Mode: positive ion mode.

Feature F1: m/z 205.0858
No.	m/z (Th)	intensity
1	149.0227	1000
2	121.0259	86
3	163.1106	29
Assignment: Likely formula C12H12O3 ([M+H]+, ion C12H13O3+). Confidence 0.77. RT 6.2 min.
Assigned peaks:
  m/z 149.0227 C8H5O3+ (loss of C4H8)

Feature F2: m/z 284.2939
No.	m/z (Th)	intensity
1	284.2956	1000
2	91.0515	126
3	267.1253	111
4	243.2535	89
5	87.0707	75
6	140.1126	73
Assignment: Ion formula probably C18H38NO+. RT 7.4 min.

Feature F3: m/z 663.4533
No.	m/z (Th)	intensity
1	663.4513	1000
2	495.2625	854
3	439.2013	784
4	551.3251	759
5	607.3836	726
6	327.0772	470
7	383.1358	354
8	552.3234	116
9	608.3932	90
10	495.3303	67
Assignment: [M+H]+ of C42H63O4P; probably Tris(2,4-di-tert-butylphenyl)phosphate, CC(C)(C)c1ccc(OP(=O)(Oc2ccc(C(C)(C)C)cc2C(C)(C)C)Oc2ccc(C(C)(C)C)cc2C(C)(C)C)c(C(C)(C)C)c1 or a near isomer. Confidence 0.72. RT 9.1 min.
Chance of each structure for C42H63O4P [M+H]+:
  0.40 Tris(2,4-di-tert-butylphenyl)phosphate, CC(C)(C)c1ccc(OP(=O)(Oc2ccc(C(C)(C)C)cc2C(C)(C)C)Oc2ccc(C(C)(C)C)cc2C(C)(C)C)c(C(C)(C)C)c1
  0.60 none of these
Assigned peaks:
  m/z 663.4513 C42H64O4P+ (precursor)
  m/z 608.3932 C38H57O4P+•
  m/z 551.3251 C34H48O4P+
  m/z 495.2625 C30H40O4P+
  m/z 439.2013 C26H32O4P+
  m/z 327.0772 C18H16O4P+

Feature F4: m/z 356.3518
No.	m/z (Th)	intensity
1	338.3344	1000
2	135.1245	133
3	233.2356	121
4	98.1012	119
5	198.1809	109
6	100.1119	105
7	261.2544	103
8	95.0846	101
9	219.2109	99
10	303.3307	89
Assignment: Ion formula probably C22H46NO2+. Some main peaks are unassigned, so the spectrum may be mixed. RT 7.1 min.

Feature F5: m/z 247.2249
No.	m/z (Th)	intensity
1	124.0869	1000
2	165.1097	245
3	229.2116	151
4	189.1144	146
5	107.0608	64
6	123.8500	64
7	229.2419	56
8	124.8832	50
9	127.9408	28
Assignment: Tentative formulas, best first: C14H31O3+ (29% of fragment height). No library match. RT 6.9 min.

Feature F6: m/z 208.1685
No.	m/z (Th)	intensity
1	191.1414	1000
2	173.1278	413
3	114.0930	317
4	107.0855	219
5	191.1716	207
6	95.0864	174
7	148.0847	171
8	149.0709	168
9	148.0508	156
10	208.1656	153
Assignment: Ion formula probably C13H22NO+. RT 7.5 min.

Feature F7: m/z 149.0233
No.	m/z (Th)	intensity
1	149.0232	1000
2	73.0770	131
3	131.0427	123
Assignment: Ion formula probably C8H5O3+. Possibly formed in the source. RT 6.2 min.

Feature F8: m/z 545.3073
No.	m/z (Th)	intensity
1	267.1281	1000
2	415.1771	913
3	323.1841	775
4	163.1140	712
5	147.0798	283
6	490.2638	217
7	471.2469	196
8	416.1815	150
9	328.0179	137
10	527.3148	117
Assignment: Ion formula probably C31H45O8+. This scan alone may not settle the call. Some main peaks are unassigned, so the spectrum may be mixed. RT 7.3 min.

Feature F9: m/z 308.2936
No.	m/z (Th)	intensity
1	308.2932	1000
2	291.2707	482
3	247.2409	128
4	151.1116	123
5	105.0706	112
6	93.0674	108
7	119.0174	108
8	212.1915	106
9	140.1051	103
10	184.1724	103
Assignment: Ion formula C20H38NO+; adduct and structure open. RT 7.3 min.

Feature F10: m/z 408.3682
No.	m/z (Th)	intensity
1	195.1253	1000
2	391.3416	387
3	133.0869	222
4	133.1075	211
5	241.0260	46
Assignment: Likely formula C22H46O5 ([M+NH4]+, ion C22H50NO5+). RT 7.2 min.

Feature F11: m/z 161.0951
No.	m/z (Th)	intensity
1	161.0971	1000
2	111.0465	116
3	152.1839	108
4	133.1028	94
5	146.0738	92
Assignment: Ion formula C11H13O+; adduct and structure open. This scan alone may not settle the call. RT 6.0 min.

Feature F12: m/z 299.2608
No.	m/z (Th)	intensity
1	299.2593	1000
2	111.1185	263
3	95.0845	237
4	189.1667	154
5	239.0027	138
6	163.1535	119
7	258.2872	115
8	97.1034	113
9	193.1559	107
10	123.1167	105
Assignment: No confident formula. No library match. RT 6.5 min.

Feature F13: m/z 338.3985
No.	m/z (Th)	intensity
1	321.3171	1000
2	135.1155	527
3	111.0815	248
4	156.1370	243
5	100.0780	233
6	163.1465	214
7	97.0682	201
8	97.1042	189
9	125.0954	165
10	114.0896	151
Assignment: No confident formula. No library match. RT 8.4 min.

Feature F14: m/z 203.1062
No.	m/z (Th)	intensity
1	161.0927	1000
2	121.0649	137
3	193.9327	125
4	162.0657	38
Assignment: Ion formula probably C13H15O2+. Some main peaks are unassigned, so the spectrum may be mixed. RT 6.0 min.

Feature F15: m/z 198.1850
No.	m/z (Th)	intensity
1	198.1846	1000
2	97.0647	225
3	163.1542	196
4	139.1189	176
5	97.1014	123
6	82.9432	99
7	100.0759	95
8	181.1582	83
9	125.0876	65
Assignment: Likely formula C12H23NO ([M+H]+, ion C12H24NO+). RT 7.5 min.

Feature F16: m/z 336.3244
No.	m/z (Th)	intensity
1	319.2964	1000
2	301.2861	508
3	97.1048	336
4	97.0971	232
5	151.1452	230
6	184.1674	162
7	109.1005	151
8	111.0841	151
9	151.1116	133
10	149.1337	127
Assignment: Losses from the precursor: NH3 to 319.2964, H2O + NH3 to 301.2861. Small ions: 109.1005 C8H13+. No confident formula. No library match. RT 6.7 min.

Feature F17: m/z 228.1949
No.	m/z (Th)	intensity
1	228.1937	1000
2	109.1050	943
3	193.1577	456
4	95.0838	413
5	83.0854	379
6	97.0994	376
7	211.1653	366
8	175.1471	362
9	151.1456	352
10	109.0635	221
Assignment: Ion formula probably C13H26NO2+. The call may need more than this one scan. RT 6.9 min.

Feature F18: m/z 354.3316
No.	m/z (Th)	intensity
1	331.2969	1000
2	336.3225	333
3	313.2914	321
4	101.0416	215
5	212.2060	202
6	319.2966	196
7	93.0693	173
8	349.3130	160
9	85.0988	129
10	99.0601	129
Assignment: Losses from the precursor: H2O to 336.3225. Small ions: 93.0693 C7H9+. No confident formula. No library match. RT 7.3 min.

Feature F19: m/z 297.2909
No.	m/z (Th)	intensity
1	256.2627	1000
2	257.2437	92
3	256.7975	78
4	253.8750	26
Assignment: Ion formula probably C18H37N2O+. Confidence 0.81. RT 7.9 min.
Assigned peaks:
  m/z 256.2627 C16H34NO+ (loss of C2H3N)

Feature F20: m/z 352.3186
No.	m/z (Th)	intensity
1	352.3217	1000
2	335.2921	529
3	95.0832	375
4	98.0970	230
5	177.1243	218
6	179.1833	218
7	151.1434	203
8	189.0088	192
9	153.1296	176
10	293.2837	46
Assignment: Ion formula probably C22H42NO2+. This scan alone may not settle the call. RT 6.9 min.

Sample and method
Instrument: Maxis II qTOF
Method: Maxis II qTOF
Run type: blank
Data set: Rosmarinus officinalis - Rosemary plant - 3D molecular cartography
Keywords: Rosmary, 3d molecular cartography
